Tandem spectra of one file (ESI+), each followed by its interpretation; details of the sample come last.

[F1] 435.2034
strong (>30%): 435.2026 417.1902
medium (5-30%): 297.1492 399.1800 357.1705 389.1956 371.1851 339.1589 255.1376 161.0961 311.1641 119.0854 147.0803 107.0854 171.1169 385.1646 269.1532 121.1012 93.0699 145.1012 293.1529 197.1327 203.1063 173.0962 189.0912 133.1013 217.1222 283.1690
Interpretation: Likely formula C23H30O8 ([M+H]+, ion C23H31O8+). A better scan would help confirm this. Confidence 0.75. Retention time: 292 s.
Peaks:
- 93.0699 = C7H9+
- 107.0854 = C8H11+
- 119.0854 = C9H11+
- 121.1012 = C9H13+
- 133.1013 = C10H13+
- 145.1012 = C11H13+
- 147.0803 = C10H11O+
- 161.0961 = C11H13O+
- 171.1169 = C13H15+
- 173.0962 = C12H13O+
- 189.0912 = C12H13O2+
- 197.1327 = C15H17+
- 203.1063 = C13H15O2+
- 217.1222 = C14H17O2+
- 255.1376 = C17H19O2+
- 269.1532 = C18H21O2+
- 283.1690 = C19H23O2+
- 293.1529 = C20H21O2+
- 297.1492 = C19H21O3+
- 311.1641 = C20H23O3+
- 339.1589 = C21H23O4+ loss of C2H8O4
- 357.1705 = C21H25O5+ loss of C2H6O3
- 371.1851 = C22H27O5+ loss of CH2O2 + H2O
- 385.1646 = C22H25O6+ loss of CH6O2
- 389.1956 = C22H29O6+ loss of CH2O2
- 399.1800 = C23H27O6+ loss of 2 H2O
- 417.1902 = C23H29O7+ loss of H2O
- 435.2026 = C23H31O8+ (precursor)

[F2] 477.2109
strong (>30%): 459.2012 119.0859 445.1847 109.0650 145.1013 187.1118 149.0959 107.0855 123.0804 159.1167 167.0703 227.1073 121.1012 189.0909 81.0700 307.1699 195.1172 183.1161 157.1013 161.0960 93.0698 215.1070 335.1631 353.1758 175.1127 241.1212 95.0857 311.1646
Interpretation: Best ion formula, uncertain: C25H33O9+. Confidence 0.81. Retention time: 296 s.
Peaks:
- 81.0700 = C6H9+
- 93.0698 = C7H9+
- 95.0857 = C7H11+
- 107.0855 = C8H11+
- 109.0650 = C7H9O+
- 119.0859 = C9H11+
- 121.1012 = C9H13+
- 123.0804 = C8H11O+
- 145.1013 = C11H13+
- 149.0959 = C10H13O+
- 157.1013 = C12H13+
- 159.1167 = C12H15+
- 161.0960 = C11H13O+
- 167.0703 = C9H11O3+
- 175.1127 = C12H15O+
- 183.1161 = C14H15+
- 187.1118 = C13H15O+
- 189.0909 = C12H13O2+
- 195.1172 = C15H15+
- 215.1070 = C14H15O2+
- 227.1073 = C15H15O2+
- 241.1212 = C16H17O2+
- 307.1699 = C21H23O2+
- 311.1646 = C20H23O3+
- 335.1631 = C22H23O3+
- 353.1758 = C22H25O4+
- 445.1847 = C24H29O8+ loss of CH4O
- 459.2012 = C25H31O8+ loss of H2O

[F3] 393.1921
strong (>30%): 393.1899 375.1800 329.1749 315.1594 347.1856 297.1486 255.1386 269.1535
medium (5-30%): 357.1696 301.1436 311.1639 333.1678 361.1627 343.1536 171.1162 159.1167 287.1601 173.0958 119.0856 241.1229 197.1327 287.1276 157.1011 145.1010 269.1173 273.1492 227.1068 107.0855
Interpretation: Likely formula C21H28O7 ([M+H]+, ion C21H29O7+). Confidence 0.87. Retention time: 294 s.
Peaks:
- 107.0855 = C8H11+
- 119.0856 = C9H11+
- 145.1010 = C11H13+
- 157.1011 = C12H13+
- 159.1167 = C12H15+
- 171.1162 = C13H15+
- 173.0958 = C12H13O+
- 197.1327 = C15H17+
- 227.1068 = C15H15O2+
- 241.1229 = C16H17O2+
- 255.1386 = C17H19O2+
- 269.1535 = C18H21O2+
- 273.1492 = C17H21O3+
- 287.1276 = C17H19O4+
- 297.1486 = C19H21O3+ loss of C2H8O4
- 301.1436 = C18H21O4+ loss of C3H8O3
- 311.1639 = C20H23O3+ loss of CH6O4
- 315.1594 = C19H23O4+ loss of C2H6O3
- 329.1749 = C20H25O4+ loss of CH2O2 + H2O
- 333.1678 = C19H25O5+ loss of C2H4O2
- 343.1536 = C20H23O5+ loss of CH6O2
- 347.1856 = C20H27O5+ loss of CH2O2
- 357.1696 = C21H25O5+ loss of 2 H2O
- 361.1627 = C20H25O6+ loss of CH4O
- 375.1800 = C21H27O6+ loss of H2O
- 393.1899 = C21H29O7+ (precursor)

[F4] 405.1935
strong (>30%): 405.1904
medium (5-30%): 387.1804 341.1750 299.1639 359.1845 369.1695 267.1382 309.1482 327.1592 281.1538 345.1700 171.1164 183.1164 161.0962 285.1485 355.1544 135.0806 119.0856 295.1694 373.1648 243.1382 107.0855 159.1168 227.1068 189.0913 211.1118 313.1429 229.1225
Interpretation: Likely formula C22H28O7 ([M+H]+, ion C22H29O7+). Confidence 0.83. Retention time: 291 s.
Peaks:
- 107.0855 = C8H11+
- 119.0856 = C9H11+
- 135.0806 = C9H11O+
- 159.1168 = C12H15+
- 161.0962 = C11H13O+
- 171.1164 = C13H15+
- 183.1164 = C14H15+
- 189.0913 = C12H13O2+
- 211.1118 = C15H15O+
- 227.1068 = C15H15O2+
- 229.1225 = C15H17O2+
- 243.1382 = C16H19O2+
- 267.1382 = C18H19O2+
- 281.1538 = C19H21O2+
- 285.1485 = C18H21O3+
- 295.1694 = C20H23O2+
- 299.1639 = C19H23O3+
- 309.1482 = C20H21O3+ loss of C2H8O4
- 313.1429 = C19H21O4+ loss of C3H8O3
- 327.1592 = C20H23O4+ loss of C2H6O3
- 341.1750 = C21H25O4+ loss of CH2O2 + H2O
- 345.1700 = C20H25O5+ loss of C2H4O2
- 355.1544 = C21H23O5+ loss of CH6O2
- 359.1845 = C21H27O5+ loss of CH2O2
- 369.1695 = C22H25O5+ loss of 2 H2O
- 373.1648 = C21H25O6+ loss of CH4O
- 387.1804 = C22H27O6+ loss of H2O
- 405.1904 = C22H29O7+ (precursor)

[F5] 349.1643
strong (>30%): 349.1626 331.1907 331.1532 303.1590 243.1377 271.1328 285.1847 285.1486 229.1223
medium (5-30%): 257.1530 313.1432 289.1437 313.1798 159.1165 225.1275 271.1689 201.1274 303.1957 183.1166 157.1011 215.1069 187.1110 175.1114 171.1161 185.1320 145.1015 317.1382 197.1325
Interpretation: The ion is C19H25O6+. Confidence 1.00. Retention time: 304 s.
Peaks:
- 145.1015 = C11H13+
- 157.1011 = C12H13+
- 159.1165 = C12H15+
- 171.1161 = C13H15+
- 175.1114 = C12H15O+
- 183.1166 = C14H15+
- 185.1320 = C14H17+
- 187.1110 = C13H15O+
- 197.1325 = C15H17+
- 201.1274 = C14H17O+
- 215.1069 = C14H15O2+
- 225.1275 = C16H17O+
- 229.1223 = C15H17O2+
- 243.1377 = C16H19O2+
- 257.1530 = C17H21O2+ loss of C2H4O4
- 271.1328 = C17H19O3+ loss of C2H6O3
- 271.1689 = C18H23O2+ loss of CH2O4
- 285.1486 = C18H21O3+ loss of CH2O2 + H2O
- 289.1437 = C17H21O4+ loss of C2H4O2
- 303.1590 = C18H23O4+ loss of CH2O2
- 313.1432 = C19H21O4+ loss of 2 H2O
- 317.1382 = C18H21O5+ loss of CH4O
- 331.1532 = C19H23O5+ loss of H2O
- 349.1626 = C19H25O6+ (precursor)

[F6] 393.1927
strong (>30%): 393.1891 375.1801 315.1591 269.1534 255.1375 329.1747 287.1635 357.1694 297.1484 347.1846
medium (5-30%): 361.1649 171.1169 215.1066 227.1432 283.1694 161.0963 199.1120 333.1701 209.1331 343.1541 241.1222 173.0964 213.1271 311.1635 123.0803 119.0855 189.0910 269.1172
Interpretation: Likely formula C21H28O7 ([M+H]+, ion C21H29O7+). Confidence 0.86. Retention time: 298 s.
Peaks:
- 119.0855 = C9H11+
- 123.0803 = C8H11O+
- 161.0963 = C11H13O+
- 171.1169 = C13H15+
- 173.0964 = C12H13O+
- 189.0910 = C12H13O2+
- 199.1120 = C14H15O+
- 209.1331 = C16H17+
- 213.1271 = C15H17O+
- 215.1066 = C14H15O2+
- 227.1432 = C16H19O+
- 241.1222 = C16H17O2+
- 255.1375 = C17H19O2+
- 269.1534 = C18H21O2+
- 283.1694 = C19H23O2+
- 287.1635 = C18H23O3+
- 297.1484 = C19H21O3+ loss of C2H8O4
- 311.1635 = C20H23O3+ loss of CH6O4
- 315.1591 = C19H23O4+ loss of C2H6O3
- 329.1747 = C20H25O4+ loss of CH2O2 + H2O
- 333.1701 = C19H25O5+ loss of C2H4O2
- 343.1541 = C20H23O5+ loss of CH6O2
- 347.1846 = C20H27O5+ loss of CH2O2
- 357.1694 = C21H25O5+ loss of 2 H2O
- 361.1649 = C20H25O6+ loss of CH4O
- 375.1801 = C21H27O6+ loss of H2O
- 393.1891 = C21H29O7+ (precursor)

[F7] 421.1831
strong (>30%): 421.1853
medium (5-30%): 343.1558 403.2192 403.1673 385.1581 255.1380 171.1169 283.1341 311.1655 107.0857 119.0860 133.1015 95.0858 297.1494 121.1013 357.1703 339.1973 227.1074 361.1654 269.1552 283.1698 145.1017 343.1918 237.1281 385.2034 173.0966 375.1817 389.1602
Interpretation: Best ion formula, uncertain: C20H30NaO8+. Confidence 0.57. Retention time: 300 s.
Peaks:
- 95.0858 = C7H11+
- 107.0857 = C8H11+
- 119.0860 = C9H11+
- 121.1013 = C9H13+
- 133.1015 = C10H13+
- 145.1017 = C11H13+
- 171.1169 = C13H15+
- 173.0966 = C12H13O+
- 227.1074 = C15H15O2+
- 237.1281 = C17H17O+
- 255.1380 = C17H19O2+
- 283.1341 = C18H19O3+
- 283.1698 = C19H23O2+
- 297.1494 = C19H21O3+
- 343.1558 = C20H23O5+ loss of H7NaO3
- 361.1654 = C20H25O6+ loss of H5NaO2
- 421.1853 = C20H30NaO8+ (precursor)

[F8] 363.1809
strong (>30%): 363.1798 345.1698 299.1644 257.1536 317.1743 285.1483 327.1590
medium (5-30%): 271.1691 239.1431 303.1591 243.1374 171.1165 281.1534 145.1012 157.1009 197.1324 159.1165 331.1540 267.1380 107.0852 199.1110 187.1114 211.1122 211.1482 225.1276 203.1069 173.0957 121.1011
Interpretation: Likely formula C20H26O6 ([M+H]+, ion C20H27O6+). Confidence 0.84. Retention time: 299 s.
Peaks:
- 107.0852 = C8H11+
- 121.1011 = C9H13+
- 145.1012 = C11H13+
- 157.1009 = C12H13+
- 159.1165 = C12H15+
- 171.1165 = C13H15+
- 173.0957 = C12H13O+
- 187.1114 = C13H15O+
- 197.1324 = C15H17+
- 199.1110 = C14H15O+
- 203.1069 = C13H15O2+
- 211.1122 = C15H15O+
- 211.1482 = C16H19+
- 225.1276 = C16H17O+
- 239.1431 = C17H19O+
- 243.1374 = C16H19O2+
- 257.1536 = C17H21O2+
- 267.1380 = C18H19O2+ loss of C2H8O4
- 271.1691 = C18H23O2+ loss of C2H4O4
- 281.1534 = C19H21O2+ loss of CH6O4
- 285.1483 = C18H21O3+ loss of C2H6O3
- 299.1644 = C19H23O3+ loss of CH2O2 + H2O
- 303.1591 = C18H23O4+ loss of C2H4O2
- 317.1743 = C19H25O4+ loss of CH2O2
- 327.1590 = C20H23O4+ loss of 2 H2O
- 331.1540 = C19H23O5+ loss of CH4O
- 345.1698 = C20H25O5+ loss of H2O
- 363.1798 = C20H27O6+ (precursor)

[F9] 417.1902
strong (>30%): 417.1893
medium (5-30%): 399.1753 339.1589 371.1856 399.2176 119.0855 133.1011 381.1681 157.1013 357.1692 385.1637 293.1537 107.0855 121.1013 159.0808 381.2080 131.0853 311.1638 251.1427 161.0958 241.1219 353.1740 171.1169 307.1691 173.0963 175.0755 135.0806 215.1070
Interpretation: Best ion formula, uncertain: C23H29O7+. Confidence 0.81. Retention time: 297 s.
Peaks:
- 107.0855 = C8H11+
- 119.0855 = C9H11+
- 121.1013 = C9H13+
- 131.0853 = C10H11+
- 133.1011 = C10H13+
- 135.0806 = C9H11O+
- 157.1013 = C12H13+
- 159.0808 = C11H11O+
- 161.0958 = C11H13O+
- 171.1169 = C13H15+
- 173.0963 = C12H13O+
- 175.0755 = C11H11O2+
- 215.1070 = C14H15O2+
- 241.1219 = C16H17O2+
- 251.1427 = C18H19O+
- 293.1537 = C20H21O2+
- 307.1691 = C21H23O2+
- 311.1638 = C20H23O3+
- 339.1589 = C21H23O4+ loss of C2H6O3
- 353.1740 = C22H25O4+ loss of CH2O2 + H2O
- 357.1692 = C21H25O5+ loss of C2H4O2
- 371.1856 = C22H27O5+ loss of CH2O2
- 381.1681 = C23H25O5+ loss of 2 H2O
- 385.1637 = C22H25O6+ loss of CH4O
- 417.1893 = C23H29O7+ (precursor)

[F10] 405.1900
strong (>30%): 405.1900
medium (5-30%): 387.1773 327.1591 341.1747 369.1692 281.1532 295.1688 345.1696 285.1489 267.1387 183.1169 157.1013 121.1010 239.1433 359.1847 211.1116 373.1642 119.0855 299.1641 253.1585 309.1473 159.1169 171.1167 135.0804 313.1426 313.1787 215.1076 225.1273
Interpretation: Likely formula C22H28O7 ([M+H]+, ion C22H29O7+). Confidence 0.84. Retention time: 299 s.
Peaks:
- 119.0855 = C9H11+
- 121.1010 = C9H13+
- 135.0804 = C9H11O+
- 157.1013 = C12H13+
- 159.1169 = C12H15+
- 171.1167 = C13H15+
- 183.1169 = C14H15+
- 211.1116 = C15H15O+
- 215.1076 = C14H15O2+
- 225.1273 = C16H17O+
- 239.1433 = C17H19O+
- 253.1585 = C18H21O+
- 267.1387 = C18H19O2+
- 281.1532 = C19H21O2+
- 285.1489 = C18H21O3+
- 295.1688 = C20H23O2+
- 299.1641 = C19H23O3+
- 309.1473 = C20H21O3+ loss of C2H8O4
- 313.1426 = C19H21O4+ loss of C3H8O3
- 313.1787 = C20H25O3+ loss of C2H4O4
- 327.1591 = C20H23O4+ loss of C2H6O3
- 341.1747 = C21H25O4+ loss of CH2O2 + H2O
- 345.1696 = C20H25O5+ loss of C2H4O2
- 359.1847 = C21H27O5+ loss of CH2O2
- 369.1692 = C22H25O5+ loss of 2 H2O
- 373.1642 = C21H25O6+ loss of CH4O
- 405.1900 = C22H29O7+ (precursor)

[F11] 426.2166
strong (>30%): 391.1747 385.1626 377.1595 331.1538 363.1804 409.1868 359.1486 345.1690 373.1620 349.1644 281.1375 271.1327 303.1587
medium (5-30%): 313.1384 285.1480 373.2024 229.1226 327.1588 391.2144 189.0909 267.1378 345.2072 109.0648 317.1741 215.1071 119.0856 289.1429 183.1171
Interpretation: Fragments with one fitting formula: 119.0856 C9H11+, 109.0648 C7H9O+. No formula scored well. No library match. Retention time: 298 s.

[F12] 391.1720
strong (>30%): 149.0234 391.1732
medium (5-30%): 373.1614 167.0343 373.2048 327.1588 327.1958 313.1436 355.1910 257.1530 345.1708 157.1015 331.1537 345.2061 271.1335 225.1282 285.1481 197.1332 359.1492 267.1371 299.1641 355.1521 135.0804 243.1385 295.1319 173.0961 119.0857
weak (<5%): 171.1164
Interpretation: Likely calcium adduct ion: CaC16H33NO5S+. Confidence 0.53. Retention time: 301 s.

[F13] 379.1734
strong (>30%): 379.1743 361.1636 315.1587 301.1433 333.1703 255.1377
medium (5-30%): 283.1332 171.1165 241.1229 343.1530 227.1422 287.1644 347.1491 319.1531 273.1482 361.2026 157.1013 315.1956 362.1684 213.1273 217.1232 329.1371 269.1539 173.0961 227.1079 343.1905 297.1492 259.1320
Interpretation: Likely formula C20H26O7 ([M+H]+, ion C20H27O7+). Confidence 0.89. Retention time: 297 s.
Peaks:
- 157.1013 = C12H13+
- 171.1165 = C13H15+
- 173.0961 = C12H13O+
- 213.1273 = C15H17O+
- 217.1232 = C14H17O2+
- 227.1079 = C15H15O2+
- 227.1422 = C16H19O+
- 241.1229 = C16H17O2+
- 255.1377 = C17H19O2+
- 259.1320 = C16H19O3+
- 269.1539 = C18H21O2+
- 273.1482 = C17H21O3+
- 283.1332 = C18H19O3+ loss of C2H8O4
- 287.1644 = C18H23O3+ loss of C2H4O4
- 297.1492 = C19H21O3+ loss of CH6O4
- 301.1433 = C18H21O4+ loss of C2H6O3
- 315.1587 = C19H23O4+ loss of CH2O2 + H2O
- 319.1531 = C18H23O5+ loss of C2H4O2
- 329.1371 = C19H21O5+ loss of CH6O2
- 333.1703 = C19H25O5+ loss of CH2O2
- 343.1530 = C20H23O5+ loss of 2 H2O
- 347.1491 = C19H23O6+ loss of CH4O
- 361.1636 = C20H25O6+ loss of H2O
- 379.1743 = C20H27O7+ (precursor)

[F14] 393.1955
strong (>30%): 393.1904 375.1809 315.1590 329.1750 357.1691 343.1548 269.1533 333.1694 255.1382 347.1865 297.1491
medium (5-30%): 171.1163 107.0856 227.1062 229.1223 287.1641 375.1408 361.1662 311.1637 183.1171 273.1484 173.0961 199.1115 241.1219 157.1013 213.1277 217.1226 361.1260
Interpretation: Likely calcium adduct ion: CaC15H35N3O4S+. Confidence 0.62. Retention time: 298 s.

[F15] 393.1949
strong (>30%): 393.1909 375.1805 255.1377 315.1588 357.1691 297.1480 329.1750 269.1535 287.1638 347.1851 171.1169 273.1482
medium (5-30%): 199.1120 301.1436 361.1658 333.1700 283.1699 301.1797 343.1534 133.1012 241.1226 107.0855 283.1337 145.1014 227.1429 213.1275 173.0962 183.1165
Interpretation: Likely calcium adduct ion: CaC15H35N3O4S+. Confidence 0.62. Retention time: 292 s.

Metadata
Source given for the study: environmental samples
Mass spectrometer: Q Exactive
Study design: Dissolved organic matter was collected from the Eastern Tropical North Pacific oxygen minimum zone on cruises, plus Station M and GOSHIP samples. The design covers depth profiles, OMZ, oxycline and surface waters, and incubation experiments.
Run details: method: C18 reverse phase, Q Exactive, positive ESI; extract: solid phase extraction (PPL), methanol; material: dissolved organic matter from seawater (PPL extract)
Title: Lab ETNP 2017 and 2018
Tags: DOM, marine metabolomes
MassIVE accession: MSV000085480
